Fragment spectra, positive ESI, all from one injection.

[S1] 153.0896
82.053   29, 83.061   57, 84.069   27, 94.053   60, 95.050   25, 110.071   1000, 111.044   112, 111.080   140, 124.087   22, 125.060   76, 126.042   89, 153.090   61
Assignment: Ion C9H13O2+, likely [M+H]+ of C9H12O2; structure open. Retention time: 17 s.

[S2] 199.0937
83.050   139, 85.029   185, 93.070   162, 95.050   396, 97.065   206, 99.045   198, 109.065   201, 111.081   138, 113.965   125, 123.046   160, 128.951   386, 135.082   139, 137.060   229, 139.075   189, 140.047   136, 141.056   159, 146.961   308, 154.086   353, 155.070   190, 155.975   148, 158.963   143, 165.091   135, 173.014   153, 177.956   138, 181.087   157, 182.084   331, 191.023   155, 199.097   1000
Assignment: The ion is C10H15O4+. Retention time: 33 s.

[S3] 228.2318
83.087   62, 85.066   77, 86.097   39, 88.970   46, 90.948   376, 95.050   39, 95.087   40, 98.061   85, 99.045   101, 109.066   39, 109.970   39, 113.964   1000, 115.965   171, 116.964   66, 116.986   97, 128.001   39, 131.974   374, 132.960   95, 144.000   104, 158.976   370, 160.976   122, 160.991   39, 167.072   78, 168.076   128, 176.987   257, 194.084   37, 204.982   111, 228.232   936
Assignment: Best ion formula, uncertain: C14H30NO+. A better scan would help confirm this. Some main peaks are unassigned, so the spectrum may be mixed. Retention time: 31 s.

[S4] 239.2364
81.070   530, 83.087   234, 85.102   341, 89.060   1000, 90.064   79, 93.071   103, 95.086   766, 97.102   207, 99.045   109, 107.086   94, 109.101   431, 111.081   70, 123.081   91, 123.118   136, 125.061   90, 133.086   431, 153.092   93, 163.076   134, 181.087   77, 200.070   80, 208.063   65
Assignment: The ion is C16H31O+. A better scan would help confirm this. Retention time: 13 s.

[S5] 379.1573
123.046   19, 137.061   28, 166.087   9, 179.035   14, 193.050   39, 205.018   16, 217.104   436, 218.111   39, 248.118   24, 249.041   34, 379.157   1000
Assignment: Ion C14H28NaO10+, likely [M+Na]+ of C14H28O10; structure open. Retention time: 34 s.
Fragment ions: m/z 193.050 C10H9O4+; m/z 217.104 C8H18NaO5+; m/z 379.157 C14H28NaO10+ (precursor)
Chance of each structure for C14H28O10 [M+Na]+: OCCOCCOCCOCCOC1OC(CO)C(O)C(O)C1O 0.48; other 0.52

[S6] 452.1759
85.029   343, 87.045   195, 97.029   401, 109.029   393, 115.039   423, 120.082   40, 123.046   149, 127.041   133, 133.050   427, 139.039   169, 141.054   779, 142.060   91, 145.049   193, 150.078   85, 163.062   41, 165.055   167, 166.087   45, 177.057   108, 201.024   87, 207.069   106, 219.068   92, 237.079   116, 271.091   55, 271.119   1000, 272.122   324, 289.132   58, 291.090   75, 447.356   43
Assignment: Tentatively COc1cc(OC2OC(COC3OCC(O)(CO)C3O)C(O)C(O)C2O)ccc1O or a related isomer (C18H26O12, [M+NH4]+). Retention time: 34 s.
Fragment ions: m/z 85.029 C4H5O2+; m/z 87.045 C4H7O2+; m/z 97.029 C5H5O2+; m/z 109.029 C6H5O2+; m/z 115.039 C5H7O3+; m/z 133.050 C5H9O4+; m/z 139.039 C7H7O3+; m/z 141.054 C7H9O3+; m/z 145.049 C6H9O4+; m/z 165.055 C9H9O3+; m/z 166.087 C9H12NO2+; m/z 177.057 C13H7N+•; m/z 201.024 C4H9O9+; m/z 207.069 C14H9NO+•; m/z 237.079 C15H11NO2+•; m/z 271.119 C13H19O6+

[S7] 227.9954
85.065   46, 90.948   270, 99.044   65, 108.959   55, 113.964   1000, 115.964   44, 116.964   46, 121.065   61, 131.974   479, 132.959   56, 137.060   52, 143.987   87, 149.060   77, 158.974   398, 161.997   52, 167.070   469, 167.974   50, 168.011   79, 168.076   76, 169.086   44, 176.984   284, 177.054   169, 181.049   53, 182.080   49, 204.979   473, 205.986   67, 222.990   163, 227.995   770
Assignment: Likely iron adduct ion: FeC7H10NO4+. Retention time: 33 s.

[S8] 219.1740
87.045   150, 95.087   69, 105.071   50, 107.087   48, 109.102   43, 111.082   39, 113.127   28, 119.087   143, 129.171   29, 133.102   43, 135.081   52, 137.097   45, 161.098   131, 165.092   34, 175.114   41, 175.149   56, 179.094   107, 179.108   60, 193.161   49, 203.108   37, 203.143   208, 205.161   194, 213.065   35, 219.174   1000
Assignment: Best ion formula, uncertain: C15H23O+. Retention time: 13 s.

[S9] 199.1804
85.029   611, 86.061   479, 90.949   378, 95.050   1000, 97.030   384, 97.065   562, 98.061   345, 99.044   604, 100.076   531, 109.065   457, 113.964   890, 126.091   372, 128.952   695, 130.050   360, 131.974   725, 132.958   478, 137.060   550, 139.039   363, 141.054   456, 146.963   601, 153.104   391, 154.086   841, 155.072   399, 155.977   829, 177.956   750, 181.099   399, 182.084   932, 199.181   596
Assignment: Best ion formula, uncertain: C11H23N2O+. Another ion of the same compound would help confirm this. Some main peaks are unassigned, so the spectrum may be mixed. Retention time: 31 s.

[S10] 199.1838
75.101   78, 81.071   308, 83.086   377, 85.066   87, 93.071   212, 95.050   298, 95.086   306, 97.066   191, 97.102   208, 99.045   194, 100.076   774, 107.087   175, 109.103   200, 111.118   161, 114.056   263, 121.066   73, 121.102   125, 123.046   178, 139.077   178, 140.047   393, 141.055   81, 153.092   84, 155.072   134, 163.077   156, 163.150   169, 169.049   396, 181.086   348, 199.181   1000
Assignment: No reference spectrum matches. Formula: undetermined. Retention time: 10 s.

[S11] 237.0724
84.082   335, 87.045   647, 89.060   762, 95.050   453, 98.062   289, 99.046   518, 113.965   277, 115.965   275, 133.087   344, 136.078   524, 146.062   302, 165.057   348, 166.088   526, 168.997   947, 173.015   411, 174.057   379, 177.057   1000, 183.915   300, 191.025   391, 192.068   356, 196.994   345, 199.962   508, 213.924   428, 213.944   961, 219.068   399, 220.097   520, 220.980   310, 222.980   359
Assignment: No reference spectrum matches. Formula: undetermined. By mass alone: 95.050 C6H7O+, 89.060 C4H9O2+. Commonly read as 89.060 (polyethylene glycol unit), though other structures fit. Retention time: 33 s.

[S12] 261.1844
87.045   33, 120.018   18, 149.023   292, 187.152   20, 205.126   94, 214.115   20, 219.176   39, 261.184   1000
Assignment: Best ion formula, uncertain: C17H25O2+. A better scan would help confirm this. Retention time: 20 s.

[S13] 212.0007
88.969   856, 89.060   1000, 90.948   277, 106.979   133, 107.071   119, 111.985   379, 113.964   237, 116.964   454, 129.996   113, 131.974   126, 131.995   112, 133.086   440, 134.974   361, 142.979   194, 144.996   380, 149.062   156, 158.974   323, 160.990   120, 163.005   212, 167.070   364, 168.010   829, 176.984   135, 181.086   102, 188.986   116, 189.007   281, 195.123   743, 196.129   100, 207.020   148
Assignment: Likely iron adduct ion: FeC7H10NO3+. Retention time: 33 s.

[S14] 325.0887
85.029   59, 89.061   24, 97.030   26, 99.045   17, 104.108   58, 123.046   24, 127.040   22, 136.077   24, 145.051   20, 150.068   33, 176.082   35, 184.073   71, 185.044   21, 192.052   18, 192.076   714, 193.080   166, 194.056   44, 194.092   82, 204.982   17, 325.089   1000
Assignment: Best ion formula, uncertain: C13H18NaO8+. Retention time: 34 s.
Fragment ions: m/z 85.029 C4H5O2+; m/z 325.089 C13H18NaO8+ (precursor)

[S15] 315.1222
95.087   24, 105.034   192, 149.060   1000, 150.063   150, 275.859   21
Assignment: Likely Diethylene glycol dibenzoate, O=C(OCCOCCOC(=O)c1ccccc1)c1ccccc1 or a close isomer (C18H18O5, [M+H]+). Retention time: 16 s.
Fragment ions: m/z 105.034 C7H5O+; m/z 149.060 C9H9O2+
Chance of each structure for C18H18O5 [M+H]+: Diethylene glycol dibenzoate, O=C(OCCOCCOC(=O)c1ccccc1)c1ccccc1 0.42; other 0.58

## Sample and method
Listed for the study as a whole: Homo sapiens, environmental samples
Instrument: Orbitrap (Q-Exactive)
Preparation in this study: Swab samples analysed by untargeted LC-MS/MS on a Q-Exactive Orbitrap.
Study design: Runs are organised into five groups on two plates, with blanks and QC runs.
Material: swab
